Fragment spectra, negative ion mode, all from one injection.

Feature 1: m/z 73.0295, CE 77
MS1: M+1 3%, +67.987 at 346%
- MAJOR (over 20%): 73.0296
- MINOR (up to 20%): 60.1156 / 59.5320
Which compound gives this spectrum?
The ion is C3H5O2-. A better scan would help confirm this. Retention 1015 s.

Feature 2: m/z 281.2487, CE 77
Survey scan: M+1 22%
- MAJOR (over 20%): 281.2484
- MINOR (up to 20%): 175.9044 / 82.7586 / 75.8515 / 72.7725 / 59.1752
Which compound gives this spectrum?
The ion is C18H33O2-. A better scan would help confirm this. Retention 1014 s.

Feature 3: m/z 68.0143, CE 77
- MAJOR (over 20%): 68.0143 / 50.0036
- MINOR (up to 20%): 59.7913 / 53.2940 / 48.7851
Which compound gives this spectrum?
Mass differences fit H2O to 50.0036. Ion C3H2NO-, likely [M-H]- of C3H3NO; structure open. A better scan would help confirm this. (p = 0.83). Retention 1015 s.

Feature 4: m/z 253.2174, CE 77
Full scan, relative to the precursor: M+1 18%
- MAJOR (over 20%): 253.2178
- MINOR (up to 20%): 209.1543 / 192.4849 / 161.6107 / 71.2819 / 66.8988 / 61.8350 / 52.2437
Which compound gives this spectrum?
The ion is C16H29O2-. A better scan would help confirm this. Retention 1014 s.

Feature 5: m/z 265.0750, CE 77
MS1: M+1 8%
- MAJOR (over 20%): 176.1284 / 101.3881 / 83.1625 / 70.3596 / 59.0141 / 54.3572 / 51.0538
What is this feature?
Ion formula probably C10H17O6S-. A better scan would help confirm this. Some main peaks are unassigned, so the spectrum may be mixed. Retention 1014 s.

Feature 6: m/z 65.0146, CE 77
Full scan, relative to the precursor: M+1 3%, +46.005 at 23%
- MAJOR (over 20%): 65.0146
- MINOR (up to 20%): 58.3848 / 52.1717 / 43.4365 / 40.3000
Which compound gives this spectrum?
Ion formula probably C3HN2-. A better scan would help confirm this. Retention 1013 s.

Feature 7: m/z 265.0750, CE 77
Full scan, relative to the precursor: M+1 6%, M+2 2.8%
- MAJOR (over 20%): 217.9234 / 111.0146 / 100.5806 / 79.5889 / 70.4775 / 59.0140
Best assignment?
The ion is C10H17O6S-. A better scan would help confirm this. Some main peaks are unassigned, so the spectrum may be mixed. Retention 1018 s.

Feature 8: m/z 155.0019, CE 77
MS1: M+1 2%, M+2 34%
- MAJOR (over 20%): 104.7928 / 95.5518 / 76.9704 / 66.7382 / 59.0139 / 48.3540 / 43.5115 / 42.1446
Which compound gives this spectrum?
Main product ions: 76.9704 CHO2S-, 59.0139 C2H3O2-. Ion formula probably C3H7O5S-. Retention 1016 s.

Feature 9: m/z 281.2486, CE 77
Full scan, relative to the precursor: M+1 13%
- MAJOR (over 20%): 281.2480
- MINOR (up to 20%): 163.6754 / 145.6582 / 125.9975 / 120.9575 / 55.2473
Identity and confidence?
The ion is C18H33O2-. A better scan would help confirm this. Retention 1018 s.

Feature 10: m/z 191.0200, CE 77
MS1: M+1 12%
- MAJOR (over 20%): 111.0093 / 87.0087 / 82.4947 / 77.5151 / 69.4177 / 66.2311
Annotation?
Likely Citric acid, O=C(O)CC(O)(CC(=O)O)C(=O)O or a close isomer (C6H8O7, [M-H]-). A better scan would help confirm this. (p = 0.74). Retention 1016 s.
Chance of each structure for C6H8O7 [M-H]-: Citric acid, O=C(O)CC(O)(CC(=O)O)C(=O)O, p=0.43 | 2-(dioxiran-3-ylmethyl)-2-hydroxybutanedioic acid, O=C(O)CC(O)(CC1OO1)C(=O)O, p=0.10 | Glucaro-1,4-lactone, O=C1OC(C(O)C(=O)O)C(O)C1O, p=0.03 | other, p=0.44

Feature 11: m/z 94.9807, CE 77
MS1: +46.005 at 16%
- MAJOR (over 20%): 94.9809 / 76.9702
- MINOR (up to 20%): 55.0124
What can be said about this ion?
Mass differences fit H2O to 76.9702. The ion is CH3O3S-. A better scan would help confirm this. (p = 0.98). Retention 1014 s.
Chance of each structure for CH4O3S [M-H]-: Methanesulfonic acid, CS(=O)(=O)O, p=0.26 | C=S(=O)(O)O, p=0.04 | other, p=0.70

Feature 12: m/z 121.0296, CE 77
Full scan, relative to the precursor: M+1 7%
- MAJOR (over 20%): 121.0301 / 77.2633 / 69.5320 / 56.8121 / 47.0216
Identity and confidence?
The ion is C7H5O2-. A better scan would help confirm this. Retention 1013 s.

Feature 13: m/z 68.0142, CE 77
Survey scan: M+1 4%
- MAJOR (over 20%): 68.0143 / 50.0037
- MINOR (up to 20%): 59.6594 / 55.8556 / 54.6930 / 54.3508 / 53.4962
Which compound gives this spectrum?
Mass differences fit H2O to 50.0037. Ion C3H2NO-, likely [M-H]- of C3H3NO; structure open. A better scan would help confirm this. (p = 0.84). Retention 1018 s.

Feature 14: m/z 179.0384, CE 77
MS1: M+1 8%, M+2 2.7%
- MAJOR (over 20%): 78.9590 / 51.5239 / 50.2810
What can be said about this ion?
Ion formula probably C6H11O4S-. A better scan would help confirm this. Some main peaks are unassigned, so the spectrum may be mixed. Retention 1014 s.

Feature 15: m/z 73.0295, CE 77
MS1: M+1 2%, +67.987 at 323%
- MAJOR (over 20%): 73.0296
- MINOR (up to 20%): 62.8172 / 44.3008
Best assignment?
Ion formula probably C3H5O2-. A better scan would help confirm this. Retention 1019 s.

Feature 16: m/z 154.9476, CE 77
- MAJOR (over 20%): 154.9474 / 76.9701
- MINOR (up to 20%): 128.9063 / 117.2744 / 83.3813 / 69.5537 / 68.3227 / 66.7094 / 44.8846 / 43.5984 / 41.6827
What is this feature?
The ion is C2H3O4S2-. A better scan would help confirm this. The spectrum may be mixed. Retention 1016 s.

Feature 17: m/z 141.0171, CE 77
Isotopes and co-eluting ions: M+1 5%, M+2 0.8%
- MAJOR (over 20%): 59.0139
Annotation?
Ion formula probably C4H6NaO4-. Another ion of the same compound would help confirm this. (p = 0.88). Retention 1015 s.

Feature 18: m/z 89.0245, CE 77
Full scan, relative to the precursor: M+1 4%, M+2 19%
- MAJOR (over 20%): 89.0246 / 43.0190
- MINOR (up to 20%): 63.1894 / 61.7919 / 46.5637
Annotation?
Mass differences fit CH2O2 to 43.0190. The ion is C3H5O3-. A better scan would help confirm this. (p = 0.98). Retention 1016 s.

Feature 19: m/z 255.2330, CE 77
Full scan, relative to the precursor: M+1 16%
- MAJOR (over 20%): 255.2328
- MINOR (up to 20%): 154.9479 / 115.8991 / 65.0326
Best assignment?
The ion is C16H31O2-. Retention 1019 s.

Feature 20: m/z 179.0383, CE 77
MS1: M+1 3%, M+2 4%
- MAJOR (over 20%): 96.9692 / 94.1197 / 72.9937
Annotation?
Ion formula probably C6H11O4S-. Retention 1018 s.

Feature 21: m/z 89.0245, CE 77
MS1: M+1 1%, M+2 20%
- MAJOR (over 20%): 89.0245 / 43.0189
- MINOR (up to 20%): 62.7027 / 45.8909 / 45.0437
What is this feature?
Mass differences fit CH2O2 to 43.0189. The ion is C3H5O3-. Class: Hydroxy acids and derivatives. A better scan would help confirm this. (p = 0.98). Retention 1019 s.

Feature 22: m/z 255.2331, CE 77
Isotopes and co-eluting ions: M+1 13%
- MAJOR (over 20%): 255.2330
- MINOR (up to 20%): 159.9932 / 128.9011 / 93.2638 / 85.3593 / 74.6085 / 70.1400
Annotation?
The ion is C16H31O2-. A better scan would help confirm this. Retention 1015 s.

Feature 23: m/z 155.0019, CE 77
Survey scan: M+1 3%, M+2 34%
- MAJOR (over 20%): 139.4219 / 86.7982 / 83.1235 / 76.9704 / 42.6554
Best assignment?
The ion is C3H7O5S-. A better scan would help confirm this. Retention 1019 s.

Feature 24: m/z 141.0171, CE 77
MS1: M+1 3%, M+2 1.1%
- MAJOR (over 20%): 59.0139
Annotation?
Ion formula probably C4H6NaO4-. Another ion of the same compound would help confirm this. (p = 0.80). Retention 1018 s.

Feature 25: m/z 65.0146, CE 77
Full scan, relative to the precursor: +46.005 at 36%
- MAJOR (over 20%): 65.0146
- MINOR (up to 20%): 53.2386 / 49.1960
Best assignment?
The ion is C3HN2-. A better scan would help confirm this. Retention 1016 s.

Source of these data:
Instrument: Thermo Orbitrap Exploris 240
Preparation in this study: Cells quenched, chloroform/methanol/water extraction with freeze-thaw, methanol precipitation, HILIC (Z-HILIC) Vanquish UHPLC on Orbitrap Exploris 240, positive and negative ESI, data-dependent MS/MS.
Run type: pooled QC
Sample: material: Bacterial cells
Project: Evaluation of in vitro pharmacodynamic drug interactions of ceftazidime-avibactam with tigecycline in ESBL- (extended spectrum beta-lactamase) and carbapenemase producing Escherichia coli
